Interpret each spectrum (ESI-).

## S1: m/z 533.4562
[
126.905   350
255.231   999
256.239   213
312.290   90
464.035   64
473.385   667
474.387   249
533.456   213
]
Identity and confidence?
Composition C32H62NaO4-; not identified further. This ion alone may not settle the call. The spectrum may be mixed. RT = 8.9 min

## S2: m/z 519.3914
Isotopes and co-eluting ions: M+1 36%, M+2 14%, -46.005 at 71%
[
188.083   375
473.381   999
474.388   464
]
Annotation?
Composition C28H55O8-; not identified further. This scan alone may not settle the call. RT = 9.0 min

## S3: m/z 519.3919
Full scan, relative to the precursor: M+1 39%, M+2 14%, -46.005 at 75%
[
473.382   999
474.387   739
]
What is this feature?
Composition C28H55O8-; not identified further. This scan alone may not settle the call. RT = 9.0 min

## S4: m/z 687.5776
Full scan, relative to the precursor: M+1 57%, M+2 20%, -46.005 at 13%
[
126.905   65
355.322   999 [C22H43O3-]
356.328   304
641.575   199 [C39H77O6- (CH2O2 lost)]
642.572   94
]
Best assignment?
Best ion formula, uncertain: C40H79O8-. Confidence 0.73. RT = 9.0 min

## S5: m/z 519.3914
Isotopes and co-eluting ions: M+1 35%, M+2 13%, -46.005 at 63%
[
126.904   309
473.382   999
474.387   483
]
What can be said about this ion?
Composition C28H55O8-; not identified further. This scan alone may not settle the call. RT = 9.0 min

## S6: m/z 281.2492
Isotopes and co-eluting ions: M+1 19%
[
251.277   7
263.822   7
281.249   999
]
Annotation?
Composition C18H33O2-; not identified further. This scan alone may not settle the call. RT = 9.1 min

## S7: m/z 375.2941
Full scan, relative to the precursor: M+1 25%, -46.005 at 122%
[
281.249   999 [C18H33O2- (C3H10OS lost)]
296.263   194
]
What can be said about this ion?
Best ion formula, uncertain: C21H43O3S-. This ion alone may not settle the call. Confidence 0.69. RT = 9.1 min

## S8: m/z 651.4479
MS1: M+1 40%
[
113.025   215 [C5H5O3-]
119.035   562 [C4H7O4-]
120.040   72
131.034   52 [C5H7O4-]
143.035   59 [C6H7O4-]
149.046   164 [C5H9O5-]
161.045   220 [C6H9O5-]
179.057   999 [C6H11O6-]
180.060   97
281.245   51
651.447   340 [C37H63O9- (precursor)]
]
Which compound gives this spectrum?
Best ion formula, uncertain: C37H63O9-. This scan alone may not settle the call. Confidence 0.74. RT = 9.1 min

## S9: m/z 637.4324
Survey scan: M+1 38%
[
111.007   244
126.905   287
149.045   356 [C5H9O5-]
255.234   431 [C16H31O2-]
281.249   999 [C18H33O2-]
282.258   293
366.159   262
577.415   231
637.434   768 [C36H61O9- (precursor)]
]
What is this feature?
Best ion formula, uncertain: C36H61O9-. This scan alone may not settle the call. Confidence 0.88. RT = 9.1 min

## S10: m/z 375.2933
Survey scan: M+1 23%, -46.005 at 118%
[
281.248   999 [C18H33O2- (C3H10OS lost)]
296.258   150
]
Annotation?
Best ion formula, uncertain: C21H43O3S-. This ion alone may not settle the call. Confidence 0.65. RT = 9.1 min

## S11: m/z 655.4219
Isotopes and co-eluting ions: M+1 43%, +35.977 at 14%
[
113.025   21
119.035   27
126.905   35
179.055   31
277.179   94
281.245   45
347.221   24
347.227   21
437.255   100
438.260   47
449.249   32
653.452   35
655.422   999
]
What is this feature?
Best ion formula, uncertain: C39H59O8-. This scan alone may not settle the call. RT = 9.2 min

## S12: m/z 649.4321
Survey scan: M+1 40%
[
113.022   116
119.035   476 [C4H7O4-]
126.907   86
143.036   81 [C6H7O4-]
149.046   91 [C5H9O5-]
161.046   142 [C6H9O5-]
179.057   999 [C6H11O6-]
281.249   168 [C18H33O2-]
282.252   69
647.485   46
649.429   101 [C37H61O9- (precursor)]
]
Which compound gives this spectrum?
Composition C37H61O9-; not identified further. This scan alone may not settle the call. Confidence 0.91. RT = 9.2 min

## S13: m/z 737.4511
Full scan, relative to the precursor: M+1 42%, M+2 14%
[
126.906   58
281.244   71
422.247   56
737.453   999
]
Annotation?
Best ion formula, uncertain: C37H69O12S-. This scan alone may not settle the call. RT = 9.2 min

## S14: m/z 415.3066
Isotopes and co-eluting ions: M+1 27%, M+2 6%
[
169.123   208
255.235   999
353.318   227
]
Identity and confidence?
Composition C23H43O6-; not identified further. This scan alone may not settle the call. RT = 9.3 min

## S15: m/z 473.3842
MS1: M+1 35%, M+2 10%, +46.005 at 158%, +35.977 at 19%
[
219.088   362 [C9H15O6-]
457.349   289
473.386   999 [C27H53O6- (precursor)]
]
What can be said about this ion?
Best ion formula, uncertain: C27H53O6-. This ion alone may not settle the call. Confidence 0.79. RT = 9.4 min

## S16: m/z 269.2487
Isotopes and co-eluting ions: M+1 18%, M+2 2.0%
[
214.889   6
251.238   9 [C17H31O- (H2O lost)]
269.249   999 [C17H33O2- (precursor)]
]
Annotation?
Composition C17H33O2-; not identified further. This scan alone may not settle the call. Confidence 0.93. RT = 9.4 min.
Candidates for C17H34O2 [M-H]-, with the chance of each: 0.26 Isopropyl myristate, CCCCCCCCCCCCCC(=O)OC(C)C; 0.74 other

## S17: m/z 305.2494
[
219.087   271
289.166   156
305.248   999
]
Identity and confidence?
Best ion formula, uncertain: C20H33O2-. This scan alone may not settle the call. The spectrum may be mixed. RT = 9.5 min

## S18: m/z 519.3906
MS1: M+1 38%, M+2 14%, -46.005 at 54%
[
473.384   999 [C27H53O6- (CH2O2 lost)]
474.385   536
475.371   76
]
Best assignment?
Composition C28H55O8-; not identified further. This scan alone may not settle the call. Confidence 0.95. RT = 9.5 min

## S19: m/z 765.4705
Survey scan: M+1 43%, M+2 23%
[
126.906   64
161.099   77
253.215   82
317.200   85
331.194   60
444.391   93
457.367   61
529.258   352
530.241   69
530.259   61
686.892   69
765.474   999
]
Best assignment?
Best ion formula, uncertain: C42H70O10P-. This scan alone may not settle the call. RT = 9.6 min

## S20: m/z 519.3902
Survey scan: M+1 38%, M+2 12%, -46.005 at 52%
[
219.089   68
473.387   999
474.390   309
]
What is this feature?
Composition C28H55O8-; not identified further. This scan alone may not settle the call. RT = 9.6 min

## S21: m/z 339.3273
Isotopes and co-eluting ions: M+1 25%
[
281.250   148 [C18H33O2- (C4H10 lost)]
295.260   91
339.326   999 [C22H43O2- (precursor)]
]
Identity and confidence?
Likely formula C22H44O2 ([M-H]-, ion C22H43O2-). Confidence 0.77. RT = 9.6 min

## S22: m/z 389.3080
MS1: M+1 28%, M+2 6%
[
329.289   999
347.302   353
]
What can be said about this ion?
Composition C25H41O3-; not identified further. This scan alone may not settle the call. Much of the strong signal is not assigned to this ion. RT = 9.6 min

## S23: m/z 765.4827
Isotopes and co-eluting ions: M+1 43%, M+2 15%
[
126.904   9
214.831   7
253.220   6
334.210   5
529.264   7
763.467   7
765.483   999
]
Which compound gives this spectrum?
Composition C39H73O12S-; not identified further. This scan alone may not settle the call. RT = 9.6 min

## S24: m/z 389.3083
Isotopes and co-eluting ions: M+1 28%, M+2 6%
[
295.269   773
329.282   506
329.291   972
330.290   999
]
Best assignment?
Composition C25H41O3-; not identified further. This scan alone may not settle the call. Much of the strong signal is not assigned to this ion. RT = 9.7 min

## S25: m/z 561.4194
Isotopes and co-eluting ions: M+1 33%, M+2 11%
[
226.806   58
227.202   999 [C14H27O2-]
228.204   81
228.260   52
241.217   173 [C15H29O2-]
255.233   99 [C16H31O2-]
319.196   128 [C16H31O4S-]
333.211   170 [C17H33O4S-]
561.419   764 [C31H61O6S- (precursor)]
]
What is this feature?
Best ion formula, uncertain: C31H61O6S-. Confidence 0.61. RT = 9.7 min

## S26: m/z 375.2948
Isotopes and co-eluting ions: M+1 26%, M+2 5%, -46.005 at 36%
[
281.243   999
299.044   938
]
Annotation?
Best ion formula, uncertain: C21H43O3S-. This ion alone may not settle the call. Much of the strong signal is not assigned to this ion. RT = 9.7 min

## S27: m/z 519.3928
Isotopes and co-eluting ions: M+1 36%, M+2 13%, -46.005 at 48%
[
108.996   66
124.925   54
126.904   42
457.361   47
458.374   64
473.292   55
473.385   999 [C27H53O6- (CH2O2 lost)]
474.388   360
475.385   119
]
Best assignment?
Composition C28H55O8-; not identified further. This scan alone may not settle the call. Confidence 0.95. RT = 9.7 min

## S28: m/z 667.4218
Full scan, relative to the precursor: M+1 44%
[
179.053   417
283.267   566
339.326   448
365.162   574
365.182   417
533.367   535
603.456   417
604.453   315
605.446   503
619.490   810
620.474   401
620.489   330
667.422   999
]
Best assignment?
Best ion formula, uncertain: C40H59O8-. This scan alone may not settle the call. Much of the strong signal is not assigned to this ion. RT = 9.9 min

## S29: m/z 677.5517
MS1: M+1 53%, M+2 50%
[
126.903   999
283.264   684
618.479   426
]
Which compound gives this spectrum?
Reads as inorganic or metal-containing ion. This scan alone may not settle the call. Confidence 0.78. RT = 9.9 min

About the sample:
Source: Asparagopsis taxiformis
Mass spectrometer: Bruker timsTOF
This injection: sampling year: 2022; material: gametophyte thalli; time: Spring; chromatography: Reversed phase; Phenomenex Kinetex C18 (50 x 2.1mm,1.7um); fractiontype: H'; month: 4
Dataset: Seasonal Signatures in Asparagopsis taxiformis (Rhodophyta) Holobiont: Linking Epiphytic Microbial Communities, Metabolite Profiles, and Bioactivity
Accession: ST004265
